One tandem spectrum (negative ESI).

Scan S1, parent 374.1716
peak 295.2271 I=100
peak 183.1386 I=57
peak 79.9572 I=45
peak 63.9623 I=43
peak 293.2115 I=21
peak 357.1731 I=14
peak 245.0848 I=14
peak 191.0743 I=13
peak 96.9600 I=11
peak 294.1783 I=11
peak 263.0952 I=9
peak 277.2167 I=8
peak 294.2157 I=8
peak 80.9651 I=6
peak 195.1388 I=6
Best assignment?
C18H29O6S-; most likely C18H30O6S as [M-H]-. No structure assigned. What was isolated is the M+1 isotope of that ion. tR 277 s. Collision energy 30.

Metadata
Species: Mus musculus
MS platform: Thermo Orbitrap Exploris 120
Strain: C57BL/6J
Extract: 80% methanol-water
Material: ileal contents
Dose: 24 mg/kg
Treatment: sodium fluoride (gavage)
Time: 8 weeks
Dataset: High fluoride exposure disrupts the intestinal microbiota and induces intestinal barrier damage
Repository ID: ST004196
